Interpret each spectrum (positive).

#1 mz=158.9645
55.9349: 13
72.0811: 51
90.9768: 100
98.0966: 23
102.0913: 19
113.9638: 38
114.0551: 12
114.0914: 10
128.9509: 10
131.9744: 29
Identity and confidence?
Likely inorganic or metal-containing ion. This scan alone may not settle the call. Eluted at 4.2 min.

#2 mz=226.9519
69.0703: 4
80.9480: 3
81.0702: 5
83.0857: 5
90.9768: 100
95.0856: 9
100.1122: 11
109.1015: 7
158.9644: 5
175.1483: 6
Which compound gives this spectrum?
Reads as salt cluster ion (C3H3O6Na4+). Eluted at 4.2 min.

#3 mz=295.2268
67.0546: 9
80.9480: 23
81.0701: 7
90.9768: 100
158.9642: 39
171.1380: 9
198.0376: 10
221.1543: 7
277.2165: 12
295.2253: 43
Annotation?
Ion formula C18H31O3+; adduct and structure open. This scan alone may not settle the call. Some main peaks are unassigned, so the spectrum may be mixed. Eluted at 4.3 min.

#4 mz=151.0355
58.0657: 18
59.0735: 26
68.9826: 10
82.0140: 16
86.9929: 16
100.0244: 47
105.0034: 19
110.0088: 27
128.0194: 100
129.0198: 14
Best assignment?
Reads as magnesium adduct ion (MgC5H7N2O2+). This scan alone may not settle the call. Eluted at 4.3 min.

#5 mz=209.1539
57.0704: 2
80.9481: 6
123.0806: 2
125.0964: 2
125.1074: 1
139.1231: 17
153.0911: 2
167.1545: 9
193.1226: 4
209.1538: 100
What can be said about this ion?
Best ion formula, uncertain: C13H21O2+. Eluted at 4.3 min.

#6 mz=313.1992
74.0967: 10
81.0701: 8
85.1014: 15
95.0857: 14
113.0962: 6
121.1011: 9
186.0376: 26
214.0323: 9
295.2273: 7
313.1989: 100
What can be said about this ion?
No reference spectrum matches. Formula: undetermined. Low-mass fragments fit 121.1011 C9H13+, 113.0962 C7H13O+, 95.0857 C7H11+, 85.1014 C6H13+, 81.0701 C6H9+, 74.0967 C4H12N+. Eluted at 4.3 min.

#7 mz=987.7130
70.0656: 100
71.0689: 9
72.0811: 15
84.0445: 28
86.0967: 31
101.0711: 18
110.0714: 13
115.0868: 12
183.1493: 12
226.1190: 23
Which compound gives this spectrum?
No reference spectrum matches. Formula: undetermined. Low-mass fragments fit 115.0868 C5H11N2O+, 110.0714 C5H8N3+, 101.0711 C4H9N2O+, 86.0967 C5H12N+, 84.0445 C4H6NO+, 72.0811 C4H10N+, 70.0656 C4H8N+. Often a marker: 86.0967 (leucine or isoleucine immonium), 84.0445 (glutamate or glutamine fragment), 70.0656 (proline immonium); isomers are possible. Eluted at 4.3 min.

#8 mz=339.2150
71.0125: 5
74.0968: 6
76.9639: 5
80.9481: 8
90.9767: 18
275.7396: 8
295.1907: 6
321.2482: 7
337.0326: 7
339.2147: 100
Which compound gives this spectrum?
Best ion formula, uncertain: C17H32NaO5+. This ion alone may not settle the call. Eluted at 4.3 min.

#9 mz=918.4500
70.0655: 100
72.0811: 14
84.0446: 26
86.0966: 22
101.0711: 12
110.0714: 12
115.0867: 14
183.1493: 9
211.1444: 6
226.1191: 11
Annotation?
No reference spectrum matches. Formula: undetermined. Low-mass fragments fit 115.0867 C5H11N2O+, 110.0714 C5H8N3+, 101.0711 C4H9N2O+, 86.0966 C5H12N+, 84.0446 C4H6NO+, 72.0811 C4H10N+, 70.0655 C4H8N+. Often a marker: 86.0966 (leucine or isoleucine immonium), 84.0446 (glutamate or glutamine fragment), 70.0655 (proline immonium); isomers are possible. Eluted at 4.3 min.

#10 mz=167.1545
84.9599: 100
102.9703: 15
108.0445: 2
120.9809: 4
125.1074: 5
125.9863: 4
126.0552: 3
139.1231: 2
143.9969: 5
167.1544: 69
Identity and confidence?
Best ion formula, uncertain: C10H19N2+. The call may need more than this one scan. Some main peaks are unassigned, so the spectrum may be mixed. Eluted at 4.3 min.

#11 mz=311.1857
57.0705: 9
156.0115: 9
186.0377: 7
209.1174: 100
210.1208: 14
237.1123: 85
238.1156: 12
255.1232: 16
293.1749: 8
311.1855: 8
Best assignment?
Ion C17H27O5+, likely [M+H]+ of C17H26O5; structure open. Eluted at 4.3 min.
Peak assignments: 311.1855: C17H27O5+ (precursor) | 293.1749: C17H25O4+ (H2O lost) | 255.1232: C13H19O5+ (C4H8 lost) | 237.1123: C13H17O4+ (C4H10O lost) | 209.1174: C12H17O3+ (C5H10O2 lost) | 57.0705: C4H9+

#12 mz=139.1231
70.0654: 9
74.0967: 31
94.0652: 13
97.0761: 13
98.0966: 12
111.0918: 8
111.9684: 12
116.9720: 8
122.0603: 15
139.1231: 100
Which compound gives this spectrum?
Best ion formula, uncertain: C8H15N2+. Eluted at 4.4 min.
Peak assignments: 139.1231: C8H15N2+ (precursor) | 111.0918: C6H11N2+ (C2H4 lost) | 98.0966: C6H12N+ (C2H3N lost) | 97.0761: C5H9N2+ (C3H6 lost) | 94.0652: C6H8N+ (C2H7N lost) | 74.0967: C4H12N+ (C4H3N lost) | 70.0654: C4H8N+ (C4H7N lost)

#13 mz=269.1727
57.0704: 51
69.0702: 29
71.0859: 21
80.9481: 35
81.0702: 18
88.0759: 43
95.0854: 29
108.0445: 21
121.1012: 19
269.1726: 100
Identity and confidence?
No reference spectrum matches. Formula: undetermined. Low-mass fragments fit 95.0854 C7H11+, 88.0759 C4H10NO+, 71.0859 C5H11+, 69.0702 C5H9+, 57.0704 C4H9+. Eluted at 4.4 min.

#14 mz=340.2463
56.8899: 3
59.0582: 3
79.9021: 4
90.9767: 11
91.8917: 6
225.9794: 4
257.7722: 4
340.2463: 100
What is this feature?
Best ion formula, uncertain: C17H35NNaO4+. This ion alone may not settle the call. Eluted at 4.4 min.

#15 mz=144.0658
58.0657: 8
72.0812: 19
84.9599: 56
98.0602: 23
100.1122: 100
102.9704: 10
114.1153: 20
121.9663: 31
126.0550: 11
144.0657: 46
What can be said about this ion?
Ion formula C6H10NO3+; adduct and structure open. This ion alone may not settle the call. Some main peaks are unassigned, so the spectrum may be mixed. Eluted at 4.5 min.

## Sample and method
Organism or sample type: Homo sapiens
Mass spectrometer: Q Exactive
Study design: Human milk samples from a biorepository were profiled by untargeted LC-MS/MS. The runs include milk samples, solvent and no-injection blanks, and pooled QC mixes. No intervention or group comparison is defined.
Sample: material: human milk
